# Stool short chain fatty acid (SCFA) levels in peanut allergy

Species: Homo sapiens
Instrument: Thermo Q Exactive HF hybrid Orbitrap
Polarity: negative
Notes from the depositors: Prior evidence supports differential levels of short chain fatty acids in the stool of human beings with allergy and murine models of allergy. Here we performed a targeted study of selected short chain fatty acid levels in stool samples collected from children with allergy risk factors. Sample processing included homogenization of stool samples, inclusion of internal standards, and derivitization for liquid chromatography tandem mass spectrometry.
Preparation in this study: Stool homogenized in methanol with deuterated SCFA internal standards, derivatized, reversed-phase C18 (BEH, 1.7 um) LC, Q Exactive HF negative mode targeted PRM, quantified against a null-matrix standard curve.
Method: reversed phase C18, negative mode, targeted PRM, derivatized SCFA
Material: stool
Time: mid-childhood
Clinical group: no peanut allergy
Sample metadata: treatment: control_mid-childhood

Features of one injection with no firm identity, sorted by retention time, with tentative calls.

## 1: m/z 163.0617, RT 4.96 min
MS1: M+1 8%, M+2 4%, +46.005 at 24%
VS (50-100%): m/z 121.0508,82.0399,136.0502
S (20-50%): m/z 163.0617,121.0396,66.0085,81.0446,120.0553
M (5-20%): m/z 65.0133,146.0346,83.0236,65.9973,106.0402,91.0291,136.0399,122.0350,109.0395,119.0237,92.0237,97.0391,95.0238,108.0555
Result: Ion formula probably C7H7N4O-. The call may need more than this one scan.
Peak formulas, by exact mass: 163.0617: C7H7N4O- (precursor) | 146.0346: C7H4N3O- | 136.0502: C6H6N3O- | 122.0350: C5H4N3O- | 121.0508: C5H5N4- | 121.0396: C6H5N2O- | 120.0553: C6H6N3- | 109.0395: C5H5N2O- | 108.0555: C5H6N3- | 106.0402: C5H4N3- | 95.0238: C4H3N2O- | 91.0291: C5H3N2- | 82.0399: C3H4N3- | 81.0446: C4H5N2- | 65.0133: C3HN2-

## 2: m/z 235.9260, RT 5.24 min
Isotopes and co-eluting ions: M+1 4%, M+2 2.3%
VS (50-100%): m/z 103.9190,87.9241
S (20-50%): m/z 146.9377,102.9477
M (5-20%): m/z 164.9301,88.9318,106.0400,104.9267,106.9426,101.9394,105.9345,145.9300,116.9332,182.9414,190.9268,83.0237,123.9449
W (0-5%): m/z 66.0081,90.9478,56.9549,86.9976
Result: Reads as inorganic or metal-containing ion.

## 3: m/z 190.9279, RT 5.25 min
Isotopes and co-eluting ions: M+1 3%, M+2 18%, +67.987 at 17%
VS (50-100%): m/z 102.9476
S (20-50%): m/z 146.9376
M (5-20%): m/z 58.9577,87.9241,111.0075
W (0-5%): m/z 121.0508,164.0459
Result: Reads as inorganic or metal-containing ion.

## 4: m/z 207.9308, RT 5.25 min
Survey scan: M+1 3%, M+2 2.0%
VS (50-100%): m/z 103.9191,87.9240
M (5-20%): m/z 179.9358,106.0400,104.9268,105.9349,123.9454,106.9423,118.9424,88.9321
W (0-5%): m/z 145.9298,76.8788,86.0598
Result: Reads as inorganic or metal-containing ion.

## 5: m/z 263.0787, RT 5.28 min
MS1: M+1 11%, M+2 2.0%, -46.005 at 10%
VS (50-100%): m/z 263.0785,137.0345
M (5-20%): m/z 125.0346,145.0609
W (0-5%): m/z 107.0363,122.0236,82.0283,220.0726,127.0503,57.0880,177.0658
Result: Ion formula probably C11H11N4O4-.
Peak formulas, by exact mass: 263.0785: C11H11N4O4- (precursor) | 137.0345: C6H5N2O2- | 125.0346: C5H5N2O2- | 107.0363: C4H3N4-

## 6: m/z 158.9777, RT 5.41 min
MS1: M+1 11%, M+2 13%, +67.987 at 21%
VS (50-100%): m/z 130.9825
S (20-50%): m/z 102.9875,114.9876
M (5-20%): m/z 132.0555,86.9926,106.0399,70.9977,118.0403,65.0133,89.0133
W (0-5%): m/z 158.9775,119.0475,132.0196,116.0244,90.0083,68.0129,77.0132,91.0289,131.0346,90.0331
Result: Probably not a sample metabolite as such: magnesium adduct ion, MgC2N4O2Na-.

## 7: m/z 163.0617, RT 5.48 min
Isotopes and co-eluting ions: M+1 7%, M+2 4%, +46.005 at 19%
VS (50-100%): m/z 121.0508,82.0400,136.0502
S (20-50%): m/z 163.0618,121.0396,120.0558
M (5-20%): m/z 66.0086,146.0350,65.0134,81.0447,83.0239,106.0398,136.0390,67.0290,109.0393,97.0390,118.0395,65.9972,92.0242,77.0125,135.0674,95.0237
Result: Ion formula probably C7H7N4O-. The call may need more than this one scan.
Peak formulas, by exact mass: 163.0618: C7H7N4O- (precursor) | 146.0350: C7H4N3O- | 136.0502: C6H6N3O- | 135.0674: C6H7N4- | 121.0508: C5H5N4- | 121.0396: C6H5N2O- | 120.0558: C6H6N3- | 106.0398: C5H4N3- | 95.0237: C4H3N2O- | 92.0242: C4H2N3- | 83.0239: C3H3N2O- | 82.0400: C3H4N3- | 81.0447: C4H5N2- | 67.0290: C3H3N2- | 65.0134: C3HN2-

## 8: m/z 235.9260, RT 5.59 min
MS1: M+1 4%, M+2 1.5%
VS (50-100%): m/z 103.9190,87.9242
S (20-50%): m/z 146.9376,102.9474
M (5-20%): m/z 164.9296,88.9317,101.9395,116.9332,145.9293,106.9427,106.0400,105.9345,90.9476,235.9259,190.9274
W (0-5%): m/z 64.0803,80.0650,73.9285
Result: Reads as inorganic or metal-containing ion.

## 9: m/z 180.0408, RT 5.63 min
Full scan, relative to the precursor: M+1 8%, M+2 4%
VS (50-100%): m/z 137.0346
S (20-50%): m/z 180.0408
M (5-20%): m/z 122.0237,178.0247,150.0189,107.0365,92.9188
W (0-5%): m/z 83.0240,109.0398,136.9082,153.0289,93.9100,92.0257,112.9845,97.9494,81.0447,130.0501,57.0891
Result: Ion C7H6N3O3-, likely [M-H]- of C7H7N3O3; structure open.
Peak formulas, by exact mass: 180.0408: C7H6N3O3- (precursor) | 137.0346: C6H5N2O2- | 122.0237: C6H4NO2- | 109.0398: C5H5N2O- | 83.0240: C3H3N2O-
Ranked candidates for C7H7N3O3 [M-H]-: 23% N-(4-nitroanilino)formamide, O=CNNc1ccc([N+](=O)[O-])cc1 | 5% 2-hydrazinyl-5-nitrobenzaldehyde, NNc1ccc([N+](=O)[O-])cc1C=O | 72% none of these

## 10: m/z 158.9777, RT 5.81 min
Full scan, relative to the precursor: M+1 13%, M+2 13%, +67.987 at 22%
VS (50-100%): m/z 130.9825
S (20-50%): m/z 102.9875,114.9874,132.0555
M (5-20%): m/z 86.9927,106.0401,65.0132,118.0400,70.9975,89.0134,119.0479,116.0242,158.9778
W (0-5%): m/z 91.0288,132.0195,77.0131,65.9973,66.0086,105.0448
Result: Probably not a sample metabolite as such: magnesium adduct ion, MgC2N4O2Na-.

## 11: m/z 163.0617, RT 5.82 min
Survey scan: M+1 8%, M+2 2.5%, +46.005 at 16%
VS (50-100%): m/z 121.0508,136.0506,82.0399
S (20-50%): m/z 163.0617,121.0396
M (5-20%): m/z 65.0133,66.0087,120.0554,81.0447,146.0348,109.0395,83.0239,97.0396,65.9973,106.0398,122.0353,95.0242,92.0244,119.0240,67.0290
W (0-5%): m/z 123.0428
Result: Ion formula probably C7H7N4O-. The call may need more than this one scan.
Peak formulas, by exact mass: 163.0617: C7H7N4O- (precursor) | 146.0348: C7H4N3O- | 136.0506: C6H6N3O- | 122.0353: C5H4N3O- | 121.0508: C5H5N4- | 121.0396: C6H5N2O- | 120.0554: C6H6N3- | 109.0395: C5H5N2O- | 106.0398: C5H4N3- | 97.0396: C4H5N2O- | 95.0242: C4H3N2O- | 92.0244: C4H2N3- | 83.0239: C3H3N2O- | 82.0399: C3H4N3- | 81.0447: C4H5N2- | 67.0290: C3H3N2- | 65.9973: C3NO- | 65.0133: C3HN2-

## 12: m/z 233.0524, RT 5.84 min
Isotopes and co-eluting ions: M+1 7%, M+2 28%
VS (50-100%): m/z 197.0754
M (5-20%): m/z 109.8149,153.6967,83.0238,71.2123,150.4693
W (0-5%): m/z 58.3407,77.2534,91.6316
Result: Ion formula probably C9H14ClN2OS-. This scan alone may not settle the call.
Peak formulas, by exact mass: 197.0754: C9H13N2OS- | 83.0238: C3H3N2O-

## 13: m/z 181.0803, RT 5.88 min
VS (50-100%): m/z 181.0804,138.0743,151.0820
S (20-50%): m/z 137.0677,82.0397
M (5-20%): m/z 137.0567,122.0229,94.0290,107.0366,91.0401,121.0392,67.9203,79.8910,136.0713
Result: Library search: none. No formula scored well. Neutral losses: HNCO to 138.0743. The spectrum may be mixed.

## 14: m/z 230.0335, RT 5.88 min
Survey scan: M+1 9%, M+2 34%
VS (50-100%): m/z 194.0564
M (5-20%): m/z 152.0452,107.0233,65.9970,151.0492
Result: Ion C8H9ClN3O3-, likely [M-H]- of C8H10ClN3O3; structure open. This scan alone may not settle the call.
Peak formulas, by exact mass: 194.0564: C8H8N3O3- | 152.0452: C6H6N3O2-

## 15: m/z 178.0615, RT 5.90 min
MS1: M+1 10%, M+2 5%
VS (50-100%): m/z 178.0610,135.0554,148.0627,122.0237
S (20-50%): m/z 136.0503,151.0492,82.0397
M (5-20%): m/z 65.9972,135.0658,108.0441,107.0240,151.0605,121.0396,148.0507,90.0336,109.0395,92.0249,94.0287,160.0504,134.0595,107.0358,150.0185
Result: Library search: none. No formula scored well. Neutral losses: HCN to 151.0492, CH2O to 148.0507, C2H2O to 136.0503, HNCO to 135.0554. Small ions: 148.0627 C6H6N5-, 148.0507 C7H6N3O-, 135.0554 C7H7N2O-, 107.0358 C4H3N4-, 92.0249 C4H2N3-.

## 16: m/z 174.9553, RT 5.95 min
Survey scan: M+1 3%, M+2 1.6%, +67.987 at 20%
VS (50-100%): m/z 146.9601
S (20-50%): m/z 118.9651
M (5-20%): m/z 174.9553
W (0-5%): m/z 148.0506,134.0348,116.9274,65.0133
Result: Reads as inorganic or metal-containing ion. This scan alone may not settle the call.

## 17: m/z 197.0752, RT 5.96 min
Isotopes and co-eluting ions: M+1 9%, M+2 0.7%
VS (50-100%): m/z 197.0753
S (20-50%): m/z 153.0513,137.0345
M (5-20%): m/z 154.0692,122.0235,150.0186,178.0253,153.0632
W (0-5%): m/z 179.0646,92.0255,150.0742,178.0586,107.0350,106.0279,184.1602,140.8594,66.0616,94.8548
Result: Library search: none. No formula scored well. Neutral losses: H2O to 179.0646, HNCO to 154.0692.

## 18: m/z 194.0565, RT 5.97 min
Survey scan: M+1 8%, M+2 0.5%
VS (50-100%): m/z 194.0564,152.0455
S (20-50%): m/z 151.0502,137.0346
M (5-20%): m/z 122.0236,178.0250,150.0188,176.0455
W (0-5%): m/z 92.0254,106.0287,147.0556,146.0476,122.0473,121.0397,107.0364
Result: [M-H]- of C8H9N3O3; a weak lead is N'-(4-nitrophenyl)acetohydrazide, CC(=O)NNc1ccc([N+](=O)[O-])cc1 or something close to it.
Peak formulas, by exact mass: 194.0564: C8H8N3O3- (precursor) | 178.0250: C7H4N3O3- | 176.0455: C8H6N3O2- | 152.0455: C6H6N3O2- | 151.0502: C7H7N2O2- | 150.0188: C7H4NO3- | 137.0346: C6H5N2O2- | 122.0236: C6H4NO2- | 106.0287: C6H4NO- | 92.0254: C4H2N3-
Ranked candidates for C8H9N3O3 [M-H]-: 33% N'-(4-nitrophenyl)acetohydrazide, CC(=O)NNc1ccc([N+](=O)[O-])cc1 | 67% none of these

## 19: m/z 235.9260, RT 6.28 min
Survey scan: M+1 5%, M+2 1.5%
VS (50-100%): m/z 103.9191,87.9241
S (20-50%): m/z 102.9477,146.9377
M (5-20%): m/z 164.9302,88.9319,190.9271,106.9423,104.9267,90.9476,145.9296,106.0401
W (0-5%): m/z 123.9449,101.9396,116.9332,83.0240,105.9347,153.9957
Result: Reads as inorganic or metal-containing ion.

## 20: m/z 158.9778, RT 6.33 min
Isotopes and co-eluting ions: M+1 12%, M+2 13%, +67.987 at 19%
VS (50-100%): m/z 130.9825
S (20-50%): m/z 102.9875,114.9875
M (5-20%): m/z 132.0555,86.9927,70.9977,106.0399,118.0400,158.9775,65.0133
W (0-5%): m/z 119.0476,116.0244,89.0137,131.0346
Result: Probably not a sample metabolite as such: magnesium adduct ion, MgC2N4O2Na-.

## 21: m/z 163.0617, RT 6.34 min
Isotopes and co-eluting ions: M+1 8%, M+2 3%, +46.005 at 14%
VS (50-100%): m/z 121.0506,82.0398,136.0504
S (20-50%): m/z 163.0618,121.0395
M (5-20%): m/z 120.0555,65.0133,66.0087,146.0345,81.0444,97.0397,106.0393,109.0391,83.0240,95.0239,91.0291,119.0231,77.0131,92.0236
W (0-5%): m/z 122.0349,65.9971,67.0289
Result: Ion formula probably C7H7N4O-. The call may need more than this one scan.
Peak formulas, by exact mass: 163.0618: C7H7N4O- (precursor) | 146.0345: C7H4N3O- | 136.0504: C6H6N3O- | 122.0349: C5H4N3O- | 121.0506: C5H5N4- | 121.0395: C6H5N2O- | 120.0555: C6H6N3- | 97.0397: C4H5N2O- | 95.0239: C4H3N2O- | 91.0291: C5H3N2- | 83.0240: C3H3N2O- | 82.0398: C3H4N3- | 65.0133: C3HN2-

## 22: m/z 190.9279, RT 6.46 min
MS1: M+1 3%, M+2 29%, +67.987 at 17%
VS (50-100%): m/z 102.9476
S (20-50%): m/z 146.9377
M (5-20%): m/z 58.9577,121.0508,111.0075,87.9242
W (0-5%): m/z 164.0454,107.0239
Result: Reads as inorganic or metal-containing ion.
